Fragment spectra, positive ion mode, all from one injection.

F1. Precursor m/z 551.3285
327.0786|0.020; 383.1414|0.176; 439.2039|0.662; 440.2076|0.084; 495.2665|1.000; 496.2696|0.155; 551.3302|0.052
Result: Losses from the precursor: C4H8 to 495.2665. Ion C34H48O4P+, likely [M+H]+ of C34H47O4P; structure open. (p = 0.75). tR 3514 s.
Chance of each structure for C34H47O4P [M+H]+: 0.19 bis(2,4-ditert-butylphenyl) phenyl phosphate, CC(C)(C)c1ccc(OP(=O)(Oc2ccccc2)Oc2ccc(C(C)(C)C)cc2C(C)(C)C)c(C(C)(C)C)c1 | 0.03 CC(C)(C)c1ccc(OP(=O)(Oc2ccc(C(C)(C)C)cc2)Oc2ccc(C(C)(C)C)cc2C(C)(C)C)cc1 (in silico) | 0.78 none of these

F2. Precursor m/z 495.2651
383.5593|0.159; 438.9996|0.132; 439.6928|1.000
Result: The ion is C30H40O4P+. This scan alone may not settle the call. Much of the strong signal is not assigned to this ion. tR 3515 s.

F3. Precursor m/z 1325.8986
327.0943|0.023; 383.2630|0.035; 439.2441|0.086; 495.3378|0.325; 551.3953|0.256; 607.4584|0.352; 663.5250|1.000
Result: The ion is C84H127O8P2+. This ion alone may not settle the call. Much of the strong signal is not assigned to this ion. tR 3515 s.

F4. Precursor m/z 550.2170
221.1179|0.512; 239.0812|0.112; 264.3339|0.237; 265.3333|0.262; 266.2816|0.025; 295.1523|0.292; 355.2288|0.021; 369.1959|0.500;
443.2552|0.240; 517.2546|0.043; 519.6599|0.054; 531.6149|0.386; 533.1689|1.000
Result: Reads as siloxane background ion. This scan alone may not settle the call. (p = 0.93). tR 3517 s.

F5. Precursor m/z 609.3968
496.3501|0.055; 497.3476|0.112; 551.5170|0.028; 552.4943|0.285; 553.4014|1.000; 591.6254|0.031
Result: Ion formula probably C38H56O4P+. What was isolated is the M+2 isotope of that ion. tR 3520 s.

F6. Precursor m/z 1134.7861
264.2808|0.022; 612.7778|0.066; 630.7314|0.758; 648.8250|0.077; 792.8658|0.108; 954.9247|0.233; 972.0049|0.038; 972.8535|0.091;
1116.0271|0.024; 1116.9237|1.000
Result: Ion formula probably C60H112NO18+. This scan alone may not settle the call. Much of the strong signal is not assigned to this ion. tR 3524 s.

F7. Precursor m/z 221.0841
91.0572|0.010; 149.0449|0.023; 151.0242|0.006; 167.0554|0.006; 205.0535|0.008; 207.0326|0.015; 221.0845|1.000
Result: Reads as siloxane background ion. This scan alone may not settle the call. (p = 0.93). tR 3526 s.

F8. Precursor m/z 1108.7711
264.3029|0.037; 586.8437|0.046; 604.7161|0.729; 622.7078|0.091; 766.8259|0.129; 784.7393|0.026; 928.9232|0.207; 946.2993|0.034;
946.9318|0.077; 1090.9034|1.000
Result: Ion formula probably C58H110NO18+. This scan alone may not settle the call. Much of the strong signal is not assigned to this ion. tR 3529 s.

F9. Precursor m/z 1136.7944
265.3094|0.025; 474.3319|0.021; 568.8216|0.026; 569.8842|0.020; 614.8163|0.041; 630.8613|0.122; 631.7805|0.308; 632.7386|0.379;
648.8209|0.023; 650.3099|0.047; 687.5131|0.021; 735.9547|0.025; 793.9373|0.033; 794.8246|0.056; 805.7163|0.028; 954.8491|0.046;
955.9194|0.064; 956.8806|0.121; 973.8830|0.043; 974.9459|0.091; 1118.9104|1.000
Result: Ion formula probably C60H112NO18+. What was isolated is the M+2 isotope of that ion. tR 3532 s.

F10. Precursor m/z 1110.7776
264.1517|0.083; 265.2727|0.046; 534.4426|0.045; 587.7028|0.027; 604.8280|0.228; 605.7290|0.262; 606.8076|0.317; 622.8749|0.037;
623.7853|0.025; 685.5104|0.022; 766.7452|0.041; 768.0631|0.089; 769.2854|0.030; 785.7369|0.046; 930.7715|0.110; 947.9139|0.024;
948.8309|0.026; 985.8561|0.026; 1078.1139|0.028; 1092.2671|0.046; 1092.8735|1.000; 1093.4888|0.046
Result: Ion formula probably C58H110NO18+. What was isolated is the M+2 isotope of that ion. tR 3537 s.

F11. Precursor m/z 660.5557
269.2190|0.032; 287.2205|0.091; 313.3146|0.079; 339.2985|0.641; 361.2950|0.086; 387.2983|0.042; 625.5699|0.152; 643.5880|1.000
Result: Ion formula probably C41H74NO5+. Much of the strong signal is not assigned to this ion. tR 3543 s.

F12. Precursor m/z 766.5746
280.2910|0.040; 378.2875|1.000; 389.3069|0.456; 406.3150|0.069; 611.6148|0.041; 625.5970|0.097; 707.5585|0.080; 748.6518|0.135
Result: The ion is C44H81NO7P+. Class: Glycerophospholipids. This scan alone may not settle the call. (p = 0.96). tR 3564 s.

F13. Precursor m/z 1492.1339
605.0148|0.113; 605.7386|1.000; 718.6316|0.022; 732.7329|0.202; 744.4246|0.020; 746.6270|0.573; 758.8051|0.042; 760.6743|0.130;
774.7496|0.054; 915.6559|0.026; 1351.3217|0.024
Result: Ion formula probably C82H161N2O16P2+. This ion alone may not settle the call. Much of the strong signal is not assigned to this ion. tR 3569 s.

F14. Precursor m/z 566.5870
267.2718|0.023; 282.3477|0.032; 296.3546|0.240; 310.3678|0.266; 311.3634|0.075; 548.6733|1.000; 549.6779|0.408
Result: Reads as inorganic or metal-containing ion. (p = 0.80). tR 3573 s.

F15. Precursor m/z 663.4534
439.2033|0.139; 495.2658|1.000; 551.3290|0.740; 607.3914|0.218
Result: Losses from the precursor: C4H8 to 607.3914. Likely Tris(2,4-di-tert-butylphenyl)phosphate, CC(C)(C)c1ccc(OP(=O)(Oc2ccc(C(C)(C)C)cc2C(C)(C)C)Oc2ccc(C(C)(C)C)cc2C(C)(C)C)c(C(C)(C)C)c1 (C42H63O4P, [M+H]+). Class: Organic phosphoric acids and derivatives. (p = 0.80). tR 3575 s.
Chance of each structure for C42H63O4P [M+H]+: 0.80 Tris(2,4-di-tert-butylphenyl)phosphate, CC(C)(C)c1ccc(OP(=O)(Oc2ccc(C(C)(C)C)cc2C(C)(C)C)Oc2ccc(C(C)(C)C)cc2C(C)(C)C)c(C(C)(C)C)c1 | 0.04 tris(3,5-ditert-butylphenyl) phosphate, CC(C)(C)c1cc(OP(=O)(Oc2cc(C(C)(C)C)cc(C(C)(C)C)c2)Oc2cc(C(C)(C)C)cc(C(C)(C)C)c2)cc(C(C)(C)C)c1 | 0.16 none of these

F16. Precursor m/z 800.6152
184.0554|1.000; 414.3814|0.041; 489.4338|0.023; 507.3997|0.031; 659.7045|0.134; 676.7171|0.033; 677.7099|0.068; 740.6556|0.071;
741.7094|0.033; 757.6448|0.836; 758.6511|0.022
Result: Ion formula probably C45H87NO8P+. This scan alone may not settle the call. Much of the strong signal is not assigned to this ion. tR 3590 s.

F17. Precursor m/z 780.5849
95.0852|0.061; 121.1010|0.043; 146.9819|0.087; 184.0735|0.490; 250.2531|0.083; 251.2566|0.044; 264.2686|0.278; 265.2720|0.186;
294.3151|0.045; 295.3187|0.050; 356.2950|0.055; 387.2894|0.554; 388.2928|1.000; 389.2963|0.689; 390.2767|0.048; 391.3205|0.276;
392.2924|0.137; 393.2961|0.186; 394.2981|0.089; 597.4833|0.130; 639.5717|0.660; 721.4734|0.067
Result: Ion formula probably C45H81NO7P+. What was isolated is the M+2 isotope of that ion. (p = 0.61). tR 3594 s.

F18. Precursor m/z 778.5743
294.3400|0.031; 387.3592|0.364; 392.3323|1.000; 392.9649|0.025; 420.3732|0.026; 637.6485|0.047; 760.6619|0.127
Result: The ion is C45H81NO7P+. Class: Glycerophospholipids. This scan alone may not settle the call. (p = 0.98). tR 3601 s.

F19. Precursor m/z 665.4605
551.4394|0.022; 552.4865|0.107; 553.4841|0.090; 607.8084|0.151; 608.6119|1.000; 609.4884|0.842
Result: Ion formula probably C42H64O4P+. What was isolated is the M+2 isotope of that ion. tR 3601 s.

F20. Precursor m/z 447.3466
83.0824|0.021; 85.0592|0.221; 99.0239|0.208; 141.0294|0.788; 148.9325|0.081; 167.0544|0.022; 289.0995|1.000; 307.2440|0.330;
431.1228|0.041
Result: Ion formula probably C28H47O4+. This scan alone may not settle the call. Much of the strong signal is not assigned to this ion. tR 3622 s.

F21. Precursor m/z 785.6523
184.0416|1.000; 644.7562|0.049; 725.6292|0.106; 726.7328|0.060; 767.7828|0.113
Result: Losses from the precursor: C2H4O2 to 725.6292. Ion formula probably C45H90N2O6P+. This scan alone may not settle the call. Much of the strong signal is not assigned to this ion. tR 3624 s.

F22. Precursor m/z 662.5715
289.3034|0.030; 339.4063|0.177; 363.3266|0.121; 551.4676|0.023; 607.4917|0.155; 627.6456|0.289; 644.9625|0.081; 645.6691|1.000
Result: The ion is C41H76NO5+. This scan alone may not settle the call. Much of the strong signal is not assigned to this ion. tR 3625 s.

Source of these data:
Species: Homo sapiens
MS platform: LTQ Orbitrap Velos
Preparation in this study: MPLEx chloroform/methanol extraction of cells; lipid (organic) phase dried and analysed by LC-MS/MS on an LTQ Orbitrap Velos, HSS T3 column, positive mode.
Material: primary lung fibroblasts
Time: 0 h
Method: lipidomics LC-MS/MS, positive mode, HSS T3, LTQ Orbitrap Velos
Treatment: icMERS-CoV infection
Study: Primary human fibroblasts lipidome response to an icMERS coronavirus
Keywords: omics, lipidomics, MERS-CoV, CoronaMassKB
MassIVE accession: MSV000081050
